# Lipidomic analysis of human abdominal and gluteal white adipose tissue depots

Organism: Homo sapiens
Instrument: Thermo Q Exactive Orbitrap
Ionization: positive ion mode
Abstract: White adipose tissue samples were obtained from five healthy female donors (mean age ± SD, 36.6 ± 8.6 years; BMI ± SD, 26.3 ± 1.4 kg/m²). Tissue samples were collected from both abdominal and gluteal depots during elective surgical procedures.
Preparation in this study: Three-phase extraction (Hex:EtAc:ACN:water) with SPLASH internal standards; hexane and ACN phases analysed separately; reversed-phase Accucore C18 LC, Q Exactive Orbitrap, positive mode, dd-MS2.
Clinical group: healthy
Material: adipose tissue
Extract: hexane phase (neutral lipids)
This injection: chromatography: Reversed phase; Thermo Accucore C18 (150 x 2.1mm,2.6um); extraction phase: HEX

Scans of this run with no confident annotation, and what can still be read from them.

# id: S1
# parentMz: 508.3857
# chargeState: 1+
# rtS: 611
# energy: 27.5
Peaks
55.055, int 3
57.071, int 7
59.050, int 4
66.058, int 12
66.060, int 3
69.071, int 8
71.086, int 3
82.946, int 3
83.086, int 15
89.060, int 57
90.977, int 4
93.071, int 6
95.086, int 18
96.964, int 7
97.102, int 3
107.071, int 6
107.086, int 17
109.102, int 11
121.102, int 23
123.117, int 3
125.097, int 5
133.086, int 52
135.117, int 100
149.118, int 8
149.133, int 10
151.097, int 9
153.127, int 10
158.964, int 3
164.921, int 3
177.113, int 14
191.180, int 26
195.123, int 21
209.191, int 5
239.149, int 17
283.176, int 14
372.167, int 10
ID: Ion C26H54NO8+, likely [M+NH4]+ of C26H50O8; structure open.
Fragment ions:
- 283.176 C12H27O7+
- 239.149 C10H23O6+
- 209.191 C14H25O+
- 195.123 C8H19O5+
- 191.180 C14H23+
- 177.113 C8H17O4+
- 153.127 C10H17O+
- 151.097 C6H15O4+
- 133.086 C6H13O3+
- 125.097 C8H13O+
- 109.102 C8H13+
- 107.086 C8H11+
- 107.071 C4H11O3+
- 95.086 C7H11+
- 93.071 C7H9+
- 89.060 C4H9O2+
- 83.086 C6H11+
- 69.071 C5H9+
- 59.050 C3H7O+
- 57.071 C4H9+

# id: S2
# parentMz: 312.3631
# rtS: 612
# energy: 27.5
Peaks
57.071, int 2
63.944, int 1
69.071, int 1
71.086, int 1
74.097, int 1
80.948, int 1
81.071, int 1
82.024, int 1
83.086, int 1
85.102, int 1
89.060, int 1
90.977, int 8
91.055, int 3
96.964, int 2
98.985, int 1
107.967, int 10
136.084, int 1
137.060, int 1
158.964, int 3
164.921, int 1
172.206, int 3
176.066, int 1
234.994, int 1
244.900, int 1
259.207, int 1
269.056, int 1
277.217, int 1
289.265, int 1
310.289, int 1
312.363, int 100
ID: Small ions: 172.206 C11H26N+, 91.055 C7H7+, 89.060 C4H9O2+, 85.102 C6H13+, 83.086 C6H11+, 81.071 C6H9+, 74.097 C4H12N+, 71.086 C5H11+, 69.071 C5H9+, 57.071 C4H9+. Often a marker: 91.055 (benzyl or tropylium); isomers are possible.

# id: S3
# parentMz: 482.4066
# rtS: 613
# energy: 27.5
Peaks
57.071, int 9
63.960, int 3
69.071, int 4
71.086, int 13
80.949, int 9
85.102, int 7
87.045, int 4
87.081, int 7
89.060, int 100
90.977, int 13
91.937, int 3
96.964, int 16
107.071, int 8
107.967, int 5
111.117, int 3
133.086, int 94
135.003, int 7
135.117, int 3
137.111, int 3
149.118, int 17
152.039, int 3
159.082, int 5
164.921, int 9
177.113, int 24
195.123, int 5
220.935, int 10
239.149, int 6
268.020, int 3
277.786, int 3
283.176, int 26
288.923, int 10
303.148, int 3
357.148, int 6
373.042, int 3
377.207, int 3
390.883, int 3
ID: Ion C25H56NO7+, likely [M+NH4]+ of C25H52O7; structure open.
Ranked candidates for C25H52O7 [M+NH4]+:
- CCCCCCCCCCCCCOCCOCCOCCOCCOCCOCCO, p=0.14
- CCCCCCCCCCCC(C)OCCOCCOCCOCCOCCOCCO (in silico), p=0.08
- something else, p=0.78
Fragment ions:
- 283.176 C12H27O7+
- 239.149 C10H23O6+
- 107.071 C4H11O3+
- 87.081 C5H11O+
- 87.045 C4H7O2+
- 85.102 C6H13+
- 71.086 C5H11+
- 57.071 C4H9+

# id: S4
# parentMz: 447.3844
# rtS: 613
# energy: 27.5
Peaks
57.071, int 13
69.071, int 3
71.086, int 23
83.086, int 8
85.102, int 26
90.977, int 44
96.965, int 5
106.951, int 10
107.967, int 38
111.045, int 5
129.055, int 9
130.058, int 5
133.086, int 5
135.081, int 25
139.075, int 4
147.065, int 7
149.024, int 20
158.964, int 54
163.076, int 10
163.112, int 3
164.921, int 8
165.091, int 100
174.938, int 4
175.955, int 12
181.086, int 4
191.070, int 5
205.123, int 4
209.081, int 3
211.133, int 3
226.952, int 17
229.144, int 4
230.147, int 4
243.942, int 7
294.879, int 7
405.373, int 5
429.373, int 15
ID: Ion C29H51O3+, likely [M+H]+ of C29H50O3; structure open. The spectrum may be mixed.

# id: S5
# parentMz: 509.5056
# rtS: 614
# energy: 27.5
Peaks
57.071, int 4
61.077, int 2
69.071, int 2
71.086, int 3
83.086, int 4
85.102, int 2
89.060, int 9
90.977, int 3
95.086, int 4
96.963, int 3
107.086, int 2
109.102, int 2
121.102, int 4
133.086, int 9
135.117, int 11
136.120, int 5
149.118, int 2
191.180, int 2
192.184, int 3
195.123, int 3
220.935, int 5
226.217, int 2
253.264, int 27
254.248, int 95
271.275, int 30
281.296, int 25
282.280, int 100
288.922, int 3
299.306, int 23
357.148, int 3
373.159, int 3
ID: [M+H]+ of C32H64N2O2; probably N-[2-(tetradecanoylamino)ethyl]hexadecanamide, CCCCCCCCCCCCCCCC(=O)NCCNC(=O)CCCCCCCCCCCCC or a near isomer.
Ranked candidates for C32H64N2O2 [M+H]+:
- N-[2-(tetradecanoylamino)ethyl]hexadecanamide, CCCCCCCCCCCCCCCC(=O)NCCNC(=O)CCCCCCCCCCCCC, p=0.76
- something else, p=0.24
Fragment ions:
- 299.306 C18H39N2O+
- 282.280 C18H36NO+
- 281.296 C18H37N2+
- 271.275 C16H35N2O+
- 254.248 C16H32NO+
- 253.264 C16H33N2+
- 95.086 C7H11+

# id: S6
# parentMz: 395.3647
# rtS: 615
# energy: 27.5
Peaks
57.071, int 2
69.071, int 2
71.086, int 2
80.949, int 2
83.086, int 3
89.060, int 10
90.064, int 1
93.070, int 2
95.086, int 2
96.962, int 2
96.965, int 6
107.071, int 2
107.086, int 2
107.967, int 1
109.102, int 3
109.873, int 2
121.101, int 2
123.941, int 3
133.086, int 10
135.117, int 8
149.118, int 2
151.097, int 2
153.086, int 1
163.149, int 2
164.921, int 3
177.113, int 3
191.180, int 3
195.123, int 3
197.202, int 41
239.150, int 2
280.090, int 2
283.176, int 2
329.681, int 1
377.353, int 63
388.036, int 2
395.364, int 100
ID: Ion formula probably C24H47N2O2+.
Ranked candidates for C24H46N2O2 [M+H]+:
- 1,14-diazacyclohexacosane-2,15-dione, O=C1CCCCCCCCCCCNC(=O)CCCCCCCCCCCN1, p=0.35
- something else, p=0.65
Fragment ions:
- 395.364 C24H47N2O2+ (precursor)
- 377.353 C24H45N2O+
- 197.202 C12H25N2+
- 191.180 C14H23+
- 109.102 C8H13+
- 83.086 C6H11+

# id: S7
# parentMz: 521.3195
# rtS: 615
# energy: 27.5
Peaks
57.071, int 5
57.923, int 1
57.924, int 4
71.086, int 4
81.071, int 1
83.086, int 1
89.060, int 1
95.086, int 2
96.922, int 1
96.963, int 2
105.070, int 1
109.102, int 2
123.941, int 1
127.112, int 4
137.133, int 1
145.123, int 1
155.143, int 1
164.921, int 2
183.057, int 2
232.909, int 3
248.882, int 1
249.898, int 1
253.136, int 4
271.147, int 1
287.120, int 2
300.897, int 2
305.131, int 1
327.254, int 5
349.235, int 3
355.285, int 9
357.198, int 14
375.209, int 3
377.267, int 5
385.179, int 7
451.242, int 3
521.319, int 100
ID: Small ions: 155.143 C10H19O+, 145.123 C8H17O2+, 137.133 C10H17+, 127.112 C8H15O+, 109.102 C8H13+, 105.070 C8H9+, 95.086 C7H11+, 89.060 C4H9O2+, 83.086 C6H11+, 81.071 C6H9+, 71.086 C5H11+, 57.071 C4H9+. The spectrum may be mixed.

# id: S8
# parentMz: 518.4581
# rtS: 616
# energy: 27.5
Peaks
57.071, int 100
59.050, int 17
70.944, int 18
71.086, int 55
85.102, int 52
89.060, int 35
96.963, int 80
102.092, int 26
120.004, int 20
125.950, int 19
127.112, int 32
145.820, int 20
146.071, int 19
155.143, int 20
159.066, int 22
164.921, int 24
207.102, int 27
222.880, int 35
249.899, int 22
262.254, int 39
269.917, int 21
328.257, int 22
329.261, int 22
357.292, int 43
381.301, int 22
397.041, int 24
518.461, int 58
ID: Ion formula probably C33H60NO3+.

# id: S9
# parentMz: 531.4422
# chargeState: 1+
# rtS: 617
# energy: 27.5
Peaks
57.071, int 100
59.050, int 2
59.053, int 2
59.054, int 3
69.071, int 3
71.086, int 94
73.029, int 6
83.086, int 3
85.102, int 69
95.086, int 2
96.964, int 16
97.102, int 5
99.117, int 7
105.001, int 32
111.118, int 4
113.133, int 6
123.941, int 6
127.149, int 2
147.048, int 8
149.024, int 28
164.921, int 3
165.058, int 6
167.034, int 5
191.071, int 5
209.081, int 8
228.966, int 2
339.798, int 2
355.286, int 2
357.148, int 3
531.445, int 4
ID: Ion formula probably C34H59O4+.
Fragment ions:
- 531.445 C34H59O4+ (precursor)
- 209.081 C11H13O4+
- 191.071 C11H11O3+
- 167.034 C8H7O4+
- 149.024 C8H5O3+
- 113.133 C8H17+
- 99.117 C7H15+
- 97.102 C7H13+
- 85.102 C6H13+
- 73.029 C3H5O2+
- 71.086 C5H11+
- 57.071 C4H9+

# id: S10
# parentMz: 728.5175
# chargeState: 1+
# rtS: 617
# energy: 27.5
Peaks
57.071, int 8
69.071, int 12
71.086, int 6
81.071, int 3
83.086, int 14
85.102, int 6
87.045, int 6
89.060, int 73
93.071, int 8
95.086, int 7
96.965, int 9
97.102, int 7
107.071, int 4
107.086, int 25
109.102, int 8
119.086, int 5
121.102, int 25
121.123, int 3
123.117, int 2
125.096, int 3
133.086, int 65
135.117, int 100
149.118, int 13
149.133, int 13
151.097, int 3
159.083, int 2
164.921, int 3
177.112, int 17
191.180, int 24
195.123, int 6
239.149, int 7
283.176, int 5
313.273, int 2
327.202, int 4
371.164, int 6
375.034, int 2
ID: Ion formula probably C36H74NO13+. This spectrum alone may not be enough to confirm it.
Ranked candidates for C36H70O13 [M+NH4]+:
- CCCCCCCCCC(=O)OCCOCCOCCOCCOCCOCCOCCOCCOCCOCCOC(=O)CCCCC, p=0.12
- CCCCC(CC)C(=O)OCCOCCOCCOCCOCCOCCOCCOCCOCCOCCOC(=O)C(CC)CCCC, p=0.08
- CCCCCCCC(=O)OCCOCCOCCOCCOCCOCCOCCOCCOCCOCCOC(=O)C(CC)CCCC, p=0.04
- something else, p=0.76
Fragment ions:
- 283.176 C12H27O7+
- 239.149 C10H23O6+
- 195.123 C8H19O5+
- 191.180 C14H23+
- 177.112 C8H17O4+
- 133.086 C6H13O3+
- 119.086 C9H11+
- 109.102 C8H13+
- 107.086 C8H11+
- 107.071 C4H11O3+
- 97.102 C7H13+
- 95.086 C7H11+
- 93.071 C7H9+
- 89.060 C4H9O2+
- 87.045 C4H7O2+
- 85.102 C6H13+
- 83.086 C6H11+
- 71.086 C5H11+
- 69.071 C5H9+
- 57.071 C4H9+

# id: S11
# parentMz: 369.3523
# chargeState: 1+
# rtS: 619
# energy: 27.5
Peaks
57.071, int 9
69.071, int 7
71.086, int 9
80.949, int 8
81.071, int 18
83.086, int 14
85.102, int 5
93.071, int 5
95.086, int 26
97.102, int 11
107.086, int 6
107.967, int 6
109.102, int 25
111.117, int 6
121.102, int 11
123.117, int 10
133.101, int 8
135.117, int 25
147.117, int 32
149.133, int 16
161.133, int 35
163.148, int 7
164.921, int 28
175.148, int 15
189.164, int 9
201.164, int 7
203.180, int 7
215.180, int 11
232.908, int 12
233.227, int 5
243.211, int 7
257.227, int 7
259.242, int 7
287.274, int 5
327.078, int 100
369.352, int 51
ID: Composition C27H45+; not identified further. Class: Steroids and steroid derivatives.
Ranked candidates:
- Cholesterol, CC(C)CCCC(C)C1CCC2C3CC=C4CC(O)CCC4(C)C3CCC12C as [M+H-H2O]+, p=0.30
- 5-beta-cholestan-3-beta,6-beta-diol, CC(C)CCCC(C)C1CCC2C3CC(O)C4CC(O)CCC4(C)C3CCC12C as [M+H-2H2O]+, p=0.09
- CC(C)CCCC(C)C1CCC2C3CCC4CC(O)CC(O)C4(C)C3CCC12C as [M+H-2H2O]+, p=0.04
- 5beta-cholestane-3alpha,7alpha-diol, CC(C)CCCC(C)C1CCC2C3C(O)CC4CC(O)CCC4(C)C3CCC12C as [M+H-2H2O]+, p=0.03
- something else, p=0.54
Fragment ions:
- 369.352 C27H45+ (precursor)
- 287.274 C21H35+
- 259.242 C19H31+
- 257.227 C19H29+
- 243.211 C18H27+
- 233.227 C17H29+
- 215.180 C16H23+
- 203.180 C15H23+
- 201.164 C15H21+
- 189.164 C14H21+
- 175.148 C13H19+
- 163.148 C12H19+
- 161.133 C12H17+
- 147.117 C11H15+
- 133.101 C10H13+
- 111.117 C8H15+
- 109.102 C8H13+
- 107.086 C8H11+
- 97.102 C7H13+
- 95.086 C7H11+
- 93.071 C7H9+
- 85.102 C6H13+
- 83.086 C6H11+
- 81.071 C6H9+
- 71.086 C5H11+
- 69.071 C5H9+
- 57.071 C4H9+

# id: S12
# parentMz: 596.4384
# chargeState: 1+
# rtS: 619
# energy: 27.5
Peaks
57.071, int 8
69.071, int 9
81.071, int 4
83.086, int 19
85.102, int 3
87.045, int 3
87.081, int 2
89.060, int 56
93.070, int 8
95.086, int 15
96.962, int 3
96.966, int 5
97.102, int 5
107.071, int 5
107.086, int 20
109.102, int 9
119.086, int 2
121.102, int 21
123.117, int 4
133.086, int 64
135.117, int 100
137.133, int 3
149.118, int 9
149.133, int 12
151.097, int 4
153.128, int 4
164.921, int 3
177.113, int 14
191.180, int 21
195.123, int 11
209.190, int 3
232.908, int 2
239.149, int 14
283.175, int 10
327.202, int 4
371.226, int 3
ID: Ion formula probably C30H62NO10+.
Fragment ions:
- 283.175 C12H27O7+
- 239.149 C10H23O6+
- 195.123 C8H19O5+
- 191.180 C14H23+
- 177.113 C8H17O4+
- 153.128 C10H17O+
- 151.097 C6H15O4+
- 133.086 C6H13O3+
- 109.102 C8H13+
- 107.086 C8H11+
- 107.071 C4H11O3+
- 97.102 C7H13+
- 95.086 C7H11+
- 93.070 C7H9+
- 89.060 C4H9O2+
- 83.086 C6H11+
- 69.071 C5H9+
- 57.071 C4H9+

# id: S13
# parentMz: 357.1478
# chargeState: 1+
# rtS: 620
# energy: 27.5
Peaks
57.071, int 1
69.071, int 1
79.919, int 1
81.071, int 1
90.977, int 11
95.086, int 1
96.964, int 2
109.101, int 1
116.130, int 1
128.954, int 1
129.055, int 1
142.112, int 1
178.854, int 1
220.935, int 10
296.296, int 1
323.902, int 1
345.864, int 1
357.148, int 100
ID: Small ions: 129.055 C6H9O3+, 109.101 C8H13+, 95.086 C7H11+, 81.071 C6H9+, 69.071 C5H9+, 57.071 C4H9+.

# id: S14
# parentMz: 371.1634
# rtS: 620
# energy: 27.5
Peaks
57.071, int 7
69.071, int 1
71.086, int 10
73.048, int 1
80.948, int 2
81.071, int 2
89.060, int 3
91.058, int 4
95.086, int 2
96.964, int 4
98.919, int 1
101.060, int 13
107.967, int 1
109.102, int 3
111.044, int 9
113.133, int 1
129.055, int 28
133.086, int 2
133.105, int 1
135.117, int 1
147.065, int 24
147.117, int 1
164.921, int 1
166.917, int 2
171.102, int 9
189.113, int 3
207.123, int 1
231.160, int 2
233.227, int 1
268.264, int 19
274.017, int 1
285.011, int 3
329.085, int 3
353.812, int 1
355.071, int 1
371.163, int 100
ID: Small ions: 129.055 C6H9O3+, 111.044 C6H7O2+, 109.102 C8H13+, 101.060 C5H9O2+, 95.086 C7H11+, 89.060 C4H9O2+, 81.071 C6H9+, 71.086 C5H11+, 57.071 C4H9+. The spectrum may be mixed.

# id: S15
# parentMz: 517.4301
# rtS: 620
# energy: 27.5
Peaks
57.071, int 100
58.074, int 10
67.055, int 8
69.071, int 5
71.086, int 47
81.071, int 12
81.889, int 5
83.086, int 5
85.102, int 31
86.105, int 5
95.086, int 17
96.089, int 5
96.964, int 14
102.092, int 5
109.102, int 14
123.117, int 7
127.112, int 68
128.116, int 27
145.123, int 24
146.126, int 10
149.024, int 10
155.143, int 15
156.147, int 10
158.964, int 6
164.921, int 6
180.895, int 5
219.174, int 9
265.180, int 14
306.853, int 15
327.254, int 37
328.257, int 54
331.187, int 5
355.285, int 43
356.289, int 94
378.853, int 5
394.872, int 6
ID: Ion formula probably C29H58NO6+.
